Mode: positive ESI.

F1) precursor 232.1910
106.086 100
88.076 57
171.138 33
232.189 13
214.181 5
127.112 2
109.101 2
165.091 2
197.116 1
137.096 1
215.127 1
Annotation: Likely N,N-bis(2-hydroxyethyl)octanamide, CCCCCCCC(=O)N(CCO)CCO (C12H25NO3, [M+H]+). (p = 0.78). It comes off at 380 s.
Candidates for C12H25NO3 [M+H]+, with the chance of each: N,N-bis(2-hydroxyethyl)octanamide, CCCCCCCC(=O)N(CCO)CCO 78%; none of these 22%
Peaks: 88.076: C4H10NO+; 106.086: C4H12NO2+ (piece *N(CCO)CCO); 171.138: C10H19O2+ (C2H7NO lost); 214.181: C12H24NO2+ (H2O lost); 232.189: C12H26NO3+ (precursor)

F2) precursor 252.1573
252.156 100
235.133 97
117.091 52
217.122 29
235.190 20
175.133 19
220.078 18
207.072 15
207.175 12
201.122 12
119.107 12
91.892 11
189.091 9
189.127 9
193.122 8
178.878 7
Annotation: Composition C12H23NNaO3+; not identified further. Another ion of the same compound would help confirm this. It comes off at 392 s.

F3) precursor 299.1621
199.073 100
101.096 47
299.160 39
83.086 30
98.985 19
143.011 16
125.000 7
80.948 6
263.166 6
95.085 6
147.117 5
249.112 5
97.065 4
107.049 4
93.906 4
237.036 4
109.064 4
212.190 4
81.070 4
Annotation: [M+H]+ of C12H27O6P; probably Bis(2-butoxyethyl) hydrogen phosphate, CCCCOCCOP(=O)(O)OCCOCCCC or a near isomer. Class: Organic phosphoric acids and derivatives. (p = 0.82). It comes off at 392 s.
Candidates for C12H27O6P [M+H]+, with the chance of each: Bis(2-butoxyethyl) hydrogen phosphate, CCCCOCCOP(=O)(O)OCCOCCCC 39%; none of these 61%
Peaks: 83.086: C6H11+; 95.085: C7H11+; 97.065: C6H9O+; 98.985: H4O4P+; 101.096: C6H13O+; 107.049: C7H7O+; 125.000: C2H6O4P+; 143.011: C2H8O5P+; 147.117: C11H15+; 199.073: C6H16O5P+; 299.160: C12H28O6P+ (precursor)

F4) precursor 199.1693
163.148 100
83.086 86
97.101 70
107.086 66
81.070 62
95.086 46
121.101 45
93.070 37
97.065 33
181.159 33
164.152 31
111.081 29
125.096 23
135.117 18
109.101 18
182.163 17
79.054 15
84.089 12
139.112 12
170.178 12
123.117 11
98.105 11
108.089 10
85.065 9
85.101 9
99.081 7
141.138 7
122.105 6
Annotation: Tentatively 5-Dodecanolide, CCCCCCCC1CCCC(=O)O1 (C12H22O2, [M+H]+). Class: Lactones. (p = 0.69). It comes off at 396 s.
Candidates for C12H22O2 [M+H]+, with the chance of each: 5-Dodecanolide, CCCCCCCC1CCCC(=O)O1 69%; gamma-Dodecalactone, CCCCCCCCC1CCC(=O)O1 5%; 7-Hexyloxepan-2-one, CCCCCCC1CCCCC(=O)O1 5%; none of these 21%
Peaks: 79.054: C6H7+; 81.070: C6H9+; 83.086: C6H11+; 85.065: C5H9O+; 85.101: C6H13+; 93.070: C7H9+; 95.086: C7H11+; 97.065: C6H9O+; 97.101: C7H13+; 99.081: C6H11O+; 107.086: C8H11+ (C4H12O2 lost); 109.101: C8H13+ (C4H10O2 lost); 111.081: C7H11O+ (C5H12O lost); 121.101: C9H13+ (C3H10O2 lost); 123.117: C9H15+ (C3H8O2 lost); 125.096: C8H13O+ (C4H10O lost); 135.117: C10H15+ (C2H8O2 lost); 139.112: C9H15O+ (C3H8O lost); 163.148: C12H19+ (2 H2O lost); 181.159: C12H21O+ (H2O lost)

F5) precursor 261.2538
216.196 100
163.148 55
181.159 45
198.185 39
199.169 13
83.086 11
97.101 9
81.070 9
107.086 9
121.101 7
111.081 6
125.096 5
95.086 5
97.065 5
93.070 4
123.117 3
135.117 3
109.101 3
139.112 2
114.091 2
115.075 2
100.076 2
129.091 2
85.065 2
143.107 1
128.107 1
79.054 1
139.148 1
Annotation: Ion formula probably C14H33N2O2+. (p = 0.53). It comes off at 397 s.
Peaks: 81.070: C6H9+; 83.086: C6H11+; 95.086: C7H11+; 97.065: C6H9O+; 97.101: C7H13+; 107.086: C8H11+; 111.081: C7H11O+; 121.101: C9H13+; 125.096: C8H13O+; 198.185: C12H24NO+ (C2H9NO lost); 216.196: C12H26NO2+ (C2H7N lost)

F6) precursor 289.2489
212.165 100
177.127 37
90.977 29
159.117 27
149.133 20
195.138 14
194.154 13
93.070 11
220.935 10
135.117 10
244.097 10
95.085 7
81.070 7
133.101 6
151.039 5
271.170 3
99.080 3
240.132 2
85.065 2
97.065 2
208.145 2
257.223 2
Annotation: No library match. Formula: undetermined. Fragments with one fitting formula: 95.085 C7H11+, 81.070 C6H9+. It comes off at 400 s.

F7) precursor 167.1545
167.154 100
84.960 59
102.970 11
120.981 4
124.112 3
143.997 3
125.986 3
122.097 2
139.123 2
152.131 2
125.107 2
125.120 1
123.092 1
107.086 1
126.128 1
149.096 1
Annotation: Ion formula probably C10H19N2+. This spectrum alone may not be enough to confirm it. It comes off at 400 s.

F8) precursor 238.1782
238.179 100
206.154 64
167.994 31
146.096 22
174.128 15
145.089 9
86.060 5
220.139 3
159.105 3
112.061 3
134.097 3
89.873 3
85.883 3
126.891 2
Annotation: Composition C12H25NNaO2+; not identified further. Another ion of the same compound would help confirm this. It comes off at 400 s.

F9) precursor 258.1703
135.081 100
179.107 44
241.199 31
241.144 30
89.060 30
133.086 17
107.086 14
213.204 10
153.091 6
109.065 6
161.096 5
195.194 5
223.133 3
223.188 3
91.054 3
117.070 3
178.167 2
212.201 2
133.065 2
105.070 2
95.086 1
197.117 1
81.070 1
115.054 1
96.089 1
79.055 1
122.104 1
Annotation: [M+NH4]+ of C13H20O4; a weak lead is 2-[2-[2-(3-methylphenoxy)ethoxy]ethoxy]ethanol, Cc1cccc(OCCOCCOCCO)c1 or something close to it. Class: Phenol ethers. (p = 0.52). It comes off at 404 s.
Candidates for C13H20O4 [M+NH4]+, with the chance of each: 2-[2-[2-(3-methylphenoxy)ethoxy]ethoxy]ethanol, Cc1cccc(OCCOCCOCCO)c1 27%; 2-[2-[2-(4-methylphenoxy)ethoxy]ethoxy]ethanol, Cc1ccc(OCCOCCOCCO)cc1 10%; 2-[2-[2-(2-methylphenoxy)ethoxy]ethoxy]ethanol, Cc1ccccc1OCCOCCOCCO 4%; none of these 59%
Peaks: 89.060: C4H9O2+; 107.086: C8H11+; 109.065: C7H9O+; 133.086: C6H13O3+; 135.081: C9H11O+; 153.091: C9H13O2+; 161.096: C11H13O+ (C2H11NO3 lost); 179.107: C11H15O2+ (C2H9NO2 lost); 241.144: C13H21O4+ (NH3 lost)

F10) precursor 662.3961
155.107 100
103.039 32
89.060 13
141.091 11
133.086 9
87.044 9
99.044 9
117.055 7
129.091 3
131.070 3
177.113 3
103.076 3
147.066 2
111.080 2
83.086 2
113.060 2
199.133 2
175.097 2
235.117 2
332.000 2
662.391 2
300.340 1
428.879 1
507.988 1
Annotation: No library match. Candidate ion formulas, none certain: C29H60NO15+ 0.87. The first would be C29H56O15 as [M+NH4]+. Assuming C29H60NO15+: assigned ions: 155.107 C9H15O2+, 141.091 C8H13O2+, 133.086 C6H13O3+, 117.055 C5H9O3+, 103.039 C4H7O3+, 99.044 C5H7O2+, 89.060 C4H9O2+, 87.044 C4H7O2+. It comes off at 406 s.

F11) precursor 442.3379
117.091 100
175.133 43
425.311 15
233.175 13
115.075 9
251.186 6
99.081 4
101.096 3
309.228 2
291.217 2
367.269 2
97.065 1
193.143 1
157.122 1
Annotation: Likely PPG (7), CC(O)COC(C)COC(C)COC(C)COC(C)COC(C)COC(C)CO (C21H44O8, [M+NH4]+). (p = 0.76). It comes off at 408 s.
Candidates for C21H44O8 [M+NH4]+, with the chance of each: PPG (7), CC(O)COC(C)COC(C)COC(C)COC(C)COC(C)COC(C)CO 76%; CC(O)COCC(C)OCC(C)OCC(C)OCC(C)OCC(C)OCC(C)O 4%; none of these 20%
Peaks: 99.081: C6H11O+; 115.075: C6H11O2+; 117.091: C6H13O2+; 175.133: C9H19O3+; 233.175: C12H25O4+; 251.186: C12H27O5+; 425.311: C21H45O8+ (NH3 lost)

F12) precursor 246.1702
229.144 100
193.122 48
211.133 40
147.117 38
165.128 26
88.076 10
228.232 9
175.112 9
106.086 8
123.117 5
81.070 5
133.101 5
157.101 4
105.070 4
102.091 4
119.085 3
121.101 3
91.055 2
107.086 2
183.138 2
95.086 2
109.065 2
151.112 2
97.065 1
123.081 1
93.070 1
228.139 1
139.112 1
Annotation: Probably FA 12:2;O2, C12H20O4, as [M+NH4]+. (p = 0.70). It comes off at 410 s.
Peaks: 81.070: C6H9+; 123.117: C9H15+; 133.101: C10H13+; 147.117: C11H15+ (CH9NO4 lost); 157.101: C12H13+ (H11NO4 lost); 165.128: C11H17O+ (CH7NO3 lost); 175.112: C12H15O+ (H9NO3 lost); 193.122: C12H17O2+ (2 H2O + NH3 lost); 211.133: C12H19O3+ (H2O + NH3 lost); 229.144: C12H21O4+ (NH3 lost)

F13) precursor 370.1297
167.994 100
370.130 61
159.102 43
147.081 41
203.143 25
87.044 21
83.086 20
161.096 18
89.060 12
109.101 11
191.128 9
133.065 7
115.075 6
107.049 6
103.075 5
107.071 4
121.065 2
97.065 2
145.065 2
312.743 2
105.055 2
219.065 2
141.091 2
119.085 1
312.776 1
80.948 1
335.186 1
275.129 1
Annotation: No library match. Formula: undetermined. Fragments with one fitting formula: 159.102 C8H15O3+, 115.075 C6H11O2+, 109.101 C8H13+, 107.049 C7H7O+, 103.075 C5H11O2+, 89.060 C4H9O2+, 87.044 C4H7O2+, 83.086 C6H11+. It comes off at 411 s.

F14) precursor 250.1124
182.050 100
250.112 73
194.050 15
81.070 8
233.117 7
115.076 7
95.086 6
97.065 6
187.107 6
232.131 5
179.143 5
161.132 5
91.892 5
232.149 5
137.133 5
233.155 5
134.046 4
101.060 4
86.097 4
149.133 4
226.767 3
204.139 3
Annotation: Likely N-(3-methylbut-2-enyl)-2-methylsulfanyl-7H-purin-6-amine, CSc1nc(NCC=C(C)C)c2[nH]cnc2n1 (C11H15N5S, [M+H]+). This scan alone may not settle the call. (p = 0.71). It comes off at 419 s.
Candidates for C11H15N5S [M+H]+, with the chance of each: N-(3-methylbut-2-enyl)-2-methylsulfanyl-7H-purin-6-amine, CSc1nc(NCC=C(C)C)c2[nH]cnc2n1 71%; none of these 29%
Peaks: 81.070: C6H9+; 95.086: C7H11+; 134.046: C5H4N5+; 182.050: C6H8N5S+ (piece *Nc1nc(SC)nc2nc[nH]c12); 194.050: C7H8N5S+ (piece *CNc1nc(SC)nc2nc[nH]c12); 250.112: C11H16N5S+ (precursor)

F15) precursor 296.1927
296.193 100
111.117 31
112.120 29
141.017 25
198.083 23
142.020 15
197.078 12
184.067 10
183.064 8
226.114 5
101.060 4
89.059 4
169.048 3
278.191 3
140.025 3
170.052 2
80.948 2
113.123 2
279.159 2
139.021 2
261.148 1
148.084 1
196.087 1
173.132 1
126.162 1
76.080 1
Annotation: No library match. Formula: undetermined. Fragments with one fitting formula: 111.117 C8H15+, 101.060 C5H9O2+, 89.059 C4H9O2+. It comes off at 422 s.

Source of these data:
Source given for the study: Ocean Environmental Samples
Instrument: Q Exactive
Method: Q Exactive
Data set: 220420 EcoHABMBARI0421 EnvMetabOrbi
Tags: Ocean
Accession: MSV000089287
